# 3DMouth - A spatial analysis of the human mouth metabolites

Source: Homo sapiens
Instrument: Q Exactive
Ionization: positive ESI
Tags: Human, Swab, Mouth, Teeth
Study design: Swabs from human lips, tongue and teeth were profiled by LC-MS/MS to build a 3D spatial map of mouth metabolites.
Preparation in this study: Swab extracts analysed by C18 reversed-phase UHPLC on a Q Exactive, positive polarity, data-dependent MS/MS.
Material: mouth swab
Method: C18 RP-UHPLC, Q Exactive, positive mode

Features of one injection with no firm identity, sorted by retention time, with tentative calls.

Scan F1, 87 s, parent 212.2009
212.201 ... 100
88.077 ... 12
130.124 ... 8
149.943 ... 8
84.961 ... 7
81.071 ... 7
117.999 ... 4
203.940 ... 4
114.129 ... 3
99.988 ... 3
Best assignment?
Likely formula C13H25NO ([M+H]+, ion C13H26NO+).

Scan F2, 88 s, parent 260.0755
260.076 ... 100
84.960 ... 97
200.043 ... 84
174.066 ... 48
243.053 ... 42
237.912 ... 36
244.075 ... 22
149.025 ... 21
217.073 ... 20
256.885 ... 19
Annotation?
Best ion formula, uncertain: C9H11N5NaO3+. Another ion of the same compound would help confirm this.

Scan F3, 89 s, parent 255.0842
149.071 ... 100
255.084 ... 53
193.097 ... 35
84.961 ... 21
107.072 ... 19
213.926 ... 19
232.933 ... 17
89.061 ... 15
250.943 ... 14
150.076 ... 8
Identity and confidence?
Best ion formula, uncertain: C10H16NaO6+. Another ion of the same compound would help confirm this. Some main peaks are unassigned, so the spectrum may be mixed.

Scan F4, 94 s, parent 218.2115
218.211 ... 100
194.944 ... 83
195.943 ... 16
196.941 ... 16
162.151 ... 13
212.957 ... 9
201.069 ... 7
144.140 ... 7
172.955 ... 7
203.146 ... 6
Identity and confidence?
Likely formula C12H24O2 ([M+NH4]+, ion C12H28NO2+).

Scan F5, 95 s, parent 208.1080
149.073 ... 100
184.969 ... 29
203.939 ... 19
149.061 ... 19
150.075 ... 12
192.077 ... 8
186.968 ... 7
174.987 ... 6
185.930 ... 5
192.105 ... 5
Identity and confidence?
Composition C10H14N3O2+; not identified further. A better scan would help confirm this. Some main peaks are unassigned, so the spectrum may be mixed.

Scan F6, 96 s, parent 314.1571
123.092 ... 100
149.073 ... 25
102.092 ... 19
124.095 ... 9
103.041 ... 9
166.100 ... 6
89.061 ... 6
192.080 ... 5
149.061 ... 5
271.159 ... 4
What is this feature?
Fragments with one fitting formula: 123.092 C7H11N2+, 89.061 C4H9O2+. No formula scored well. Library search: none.

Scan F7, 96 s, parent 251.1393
123.092 ... 100 C7H11N2+
215.118 ... 94 C13H15N2O+
233.129 ... 61 C13H17N2O2+
149.071 ... 60 C8H9N2O+
205.134 ... 51 C12H17N2O+
228.913 ... 34
84.960 ... 28
246.929 ... 25
179.084 ... 23
216.125 ... 21
Annotation?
Likely formula C13H18N2O3 ([M+H]+, ion C13H19N2O3+).

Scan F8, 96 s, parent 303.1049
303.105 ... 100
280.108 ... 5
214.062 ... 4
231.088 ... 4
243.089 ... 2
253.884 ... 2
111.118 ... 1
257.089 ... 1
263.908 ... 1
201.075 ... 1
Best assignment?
Best ion formula, uncertain: C11H20NaO8+. A better scan would help confirm this.

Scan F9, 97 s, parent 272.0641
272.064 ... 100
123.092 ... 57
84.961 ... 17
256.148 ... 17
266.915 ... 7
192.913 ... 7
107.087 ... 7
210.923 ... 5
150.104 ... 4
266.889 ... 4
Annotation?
No formula scored well. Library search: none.

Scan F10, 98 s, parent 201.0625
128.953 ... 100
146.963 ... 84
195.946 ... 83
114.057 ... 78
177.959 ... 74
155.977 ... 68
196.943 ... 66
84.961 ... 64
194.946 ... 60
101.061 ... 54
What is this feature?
No formula scored well. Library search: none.

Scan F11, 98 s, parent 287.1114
287.111 ... 100 C12H16N4NaO3+ precursor
200.046 ... 35 C10H6N3O2+
201.049 ... 5
237.911 ... 5
90.978 ... 4
226.897 ... 4
84.961 ... 3
252.932 ... 3
269.227 ... 3
220.937 ... 3
Identity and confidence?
Likely formula C12H16N4O3 ([M+Na]+, ion C12H16N4NaO3+). Another ion of the same compound would help confirm this.

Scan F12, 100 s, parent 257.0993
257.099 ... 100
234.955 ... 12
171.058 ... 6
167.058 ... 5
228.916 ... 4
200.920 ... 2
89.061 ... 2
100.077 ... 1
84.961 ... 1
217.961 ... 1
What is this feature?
Composition C10H18NaO6+; not identified further. Another ion of the same compound would help confirm this.

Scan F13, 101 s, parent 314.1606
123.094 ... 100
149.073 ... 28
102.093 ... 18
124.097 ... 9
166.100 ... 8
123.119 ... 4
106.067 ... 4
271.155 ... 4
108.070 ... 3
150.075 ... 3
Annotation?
Best ion formula, uncertain: C16H20N5O2+. Another ion of the same compound would help confirm this. Some main peaks are unassigned, so the spectrum may be mixed.

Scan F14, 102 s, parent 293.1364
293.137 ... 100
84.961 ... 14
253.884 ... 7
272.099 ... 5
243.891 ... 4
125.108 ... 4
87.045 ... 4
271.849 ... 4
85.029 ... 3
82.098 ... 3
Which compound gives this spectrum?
Fragments with one fitting formula: 125.108 C7H13N2+, 87.045 C4H7O2+, 85.029 C4H5O2+. No formula scored well. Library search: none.

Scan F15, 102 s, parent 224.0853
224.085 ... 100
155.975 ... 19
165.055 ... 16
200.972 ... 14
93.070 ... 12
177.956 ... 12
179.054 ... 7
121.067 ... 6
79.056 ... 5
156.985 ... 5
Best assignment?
Fragments with one fitting formula: 93.070 C7H9+, 79.056 C6H7+. No formula scored well. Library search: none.

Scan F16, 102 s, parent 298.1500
103.039 ... 100 C4H7O3+
149.071 ... 98
263.112 ... 51 C11H19O7+
89.061 ... 46 C4H9O2+
87.046 ... 35 C4H7O2+
123.093 ... 32
133.088 ... 26
150.077 ... 25
147.067 ... 23 C6H11O4+
253.130 ... 21 C10H21O7+
Identity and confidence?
Best ion formula, uncertain: C11H24NO8+. Another ion of the same compound would help confirm this.

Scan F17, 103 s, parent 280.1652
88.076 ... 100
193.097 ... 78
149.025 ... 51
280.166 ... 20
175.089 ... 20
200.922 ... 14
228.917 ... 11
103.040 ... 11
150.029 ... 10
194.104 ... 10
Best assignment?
Fragments with one fitting formula: 88.076 C4H10NO+. Formula candidates: C14H22N3O3+ 0.39. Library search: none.

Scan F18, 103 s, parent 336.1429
336.143 ... 100 C16H19N5NaO2+ precursor
214.059 ... 10 C9H9N3NaO2+
319.116 ... 3 C16H16N4NaO2+
188.079 ... 2 C8H11N3NaO+
145.076 ... 2 C9H9N2+
215.062 ... 1
293.142 ... 1
320.125 ... 1
Identity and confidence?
Likely formula C16H19N5O2 ([M+Na]+, ion C16H19N5NaO2+).

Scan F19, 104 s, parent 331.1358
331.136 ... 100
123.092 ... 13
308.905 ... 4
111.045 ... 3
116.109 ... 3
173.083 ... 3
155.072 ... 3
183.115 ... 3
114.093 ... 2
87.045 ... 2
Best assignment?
Composition C13H24NaO8+; not identified further. Another ion of the same compound would help confirm this.

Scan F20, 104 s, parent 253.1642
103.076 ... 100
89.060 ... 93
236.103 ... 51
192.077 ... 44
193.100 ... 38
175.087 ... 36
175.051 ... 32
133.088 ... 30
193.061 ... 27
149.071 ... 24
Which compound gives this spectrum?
Likely formula C11H24O6 ([M+H]+, ion C11H25O6+). Some main peaks are unassigned, so the spectrum may be mixed.

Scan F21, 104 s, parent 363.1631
363.163 ... 100 C16H27O9+ precursor
275.112 ... 2 C12H19O7+
319.142 ... 2 C14H23O8+
277.097 ... 1
148.023 ... 1
What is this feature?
Tentatively O=C(O)CCCCC(=O)OCCOCCOC(=O)CCCCC(=O)O (C16H26O9, [M+H]+). Likely class: Carboxylic acids and derivatives. A better scan would help confirm this.
Candidates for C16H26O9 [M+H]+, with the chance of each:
O=C(O)CCCCC(=O)OCCOCCOC(=O)CCCCC(=O)O 0.50
something else 0.50

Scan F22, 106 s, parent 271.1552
123.092 ... 100 C7H11N2+
271.155 ... 11 C15H19N4O+ precursor
103.076 ... 11
124.097 ... 9
89.060 ... 7
253.169 ... 7
125.109 ... 6 C7H13N2+
133.086 ... 6
147.101 ... 5
149.073 ... 4
Identity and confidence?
Likely formula C15H18N4O ([M+H]+, ion C15H19N4O+).
Candidates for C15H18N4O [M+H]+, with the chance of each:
1,3-bis(5-amino-2-methylphenyl)urea, Cc1ccc(N)cc1NC(=O)Nc1cc(N)ccc1C 0.34
1,3-bis(3-amino-4-methylphenyl)urea, Cc1ccc(NC(=O)Nc2ccc(C)c(N)c2)cc1N 0.12
1,3-bis(3-amino-2-methylphenyl)urea, Cc1c(N)cccc1NC(=O)Nc1cccc(N)c1C 0.05
something else 0.49

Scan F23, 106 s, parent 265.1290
88.076 ... 100 C4H10NO+
178.064 ... 15
100.077 ... 10 C5H10NO+
89.061 ... 8
265.133 ... 5 C12H17N4O3+ precursor
89.080 ... 5
99.045 ... 4
248.105 ... 3
133.087 ... 3
176.108 ... 2
What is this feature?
Likely formula C12H16N4O3 ([M+H]+, ion C12H17N4O3+).
Candidates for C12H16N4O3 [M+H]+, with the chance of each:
NC(=O)Nc1cccc(NC(=O)N2CCOCC2)c1 (in silico) 0.10
NC(=O)Nc1ccc(NC(=O)N2CCOCC2)cc1 (in silico) 0.03
something else 0.87

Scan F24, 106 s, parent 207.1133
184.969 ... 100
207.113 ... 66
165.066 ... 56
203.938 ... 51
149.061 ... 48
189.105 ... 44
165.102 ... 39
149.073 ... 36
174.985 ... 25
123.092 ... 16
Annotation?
Composition C11H15N2O2+; not identified further. A better scan would help confirm this.

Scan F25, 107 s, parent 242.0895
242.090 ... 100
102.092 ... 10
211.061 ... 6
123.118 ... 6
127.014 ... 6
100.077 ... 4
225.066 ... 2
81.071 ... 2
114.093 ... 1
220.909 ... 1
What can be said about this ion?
Composition C11H13N3NaO2+; not identified further. Another ion of the same compound would help confirm this.

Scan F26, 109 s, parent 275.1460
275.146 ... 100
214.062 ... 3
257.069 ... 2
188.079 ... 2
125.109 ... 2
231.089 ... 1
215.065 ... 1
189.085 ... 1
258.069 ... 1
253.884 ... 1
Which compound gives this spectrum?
Composition C11H24NaO6+; not identified further. Another ion of the same compound would help confirm this.

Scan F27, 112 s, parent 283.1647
149.071 ... 100 C8H9N2O+
167.082 ... 53 C8H11N2O2+
207.113 ... 40 C11H15N2O2+
103.076 ... 31 C5H11O2+
103.039 ... 18 C4H7O3+
147.103 ... 16
283.165 ... 14 C14H23N2O4+ precursor
89.061 ... 12
150.076 ... 8
133.088 ... 8
What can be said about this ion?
Best ion formula, uncertain: C14H23N2O4+.

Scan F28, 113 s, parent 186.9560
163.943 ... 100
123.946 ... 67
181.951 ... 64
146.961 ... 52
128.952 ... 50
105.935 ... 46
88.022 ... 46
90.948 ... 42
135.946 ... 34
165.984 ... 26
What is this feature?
Reads as inorganic or metal-containing ion.

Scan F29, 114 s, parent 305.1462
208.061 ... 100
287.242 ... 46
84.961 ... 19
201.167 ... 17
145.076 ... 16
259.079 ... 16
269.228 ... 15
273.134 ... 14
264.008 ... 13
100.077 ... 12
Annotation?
Fragments with one fitting formula: 100.077 C5H10NO+. No formula scored well. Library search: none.

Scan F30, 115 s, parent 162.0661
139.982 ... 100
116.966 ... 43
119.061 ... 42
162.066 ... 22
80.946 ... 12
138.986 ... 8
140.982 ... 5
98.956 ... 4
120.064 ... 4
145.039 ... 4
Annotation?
Likely formula C8H7N3O ([M+H]+, ion C8H8N3O+). Some main peaks are unassigned, so the spectrum may be mixed.

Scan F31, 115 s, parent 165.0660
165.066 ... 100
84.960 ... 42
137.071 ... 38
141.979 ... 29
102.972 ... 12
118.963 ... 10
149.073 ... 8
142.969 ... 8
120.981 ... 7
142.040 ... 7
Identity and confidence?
Best ion formula, uncertain: C8H9N2O2+.

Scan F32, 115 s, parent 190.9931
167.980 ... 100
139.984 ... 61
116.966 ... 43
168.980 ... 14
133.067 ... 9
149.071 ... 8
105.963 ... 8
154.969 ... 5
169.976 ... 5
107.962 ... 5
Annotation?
Reads as inorganic or metal-containing ion.

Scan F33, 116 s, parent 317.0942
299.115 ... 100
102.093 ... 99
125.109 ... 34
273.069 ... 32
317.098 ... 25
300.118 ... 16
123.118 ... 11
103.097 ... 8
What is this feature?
Fragments with one fitting formula: 102.093 C5H12NO+. No formula scored well. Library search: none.

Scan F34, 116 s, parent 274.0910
274.091 ... 100 C10H13N5NaO3+ precursor
214.059 ... 65 C9H9N3NaO2+
257.064 ... 50 C10H10N4NaO3+
188.079 ... 43
231.085 ... 32 C9H12N4NaO2+
163.028 ... 20
125.108 ... 8 C7H13N2+
126.093 ... 8 C7H12NO+
215.062 ... 8
100.112 ... 8
Best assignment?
Best ion formula, uncertain: C10H13N5NaO3+.
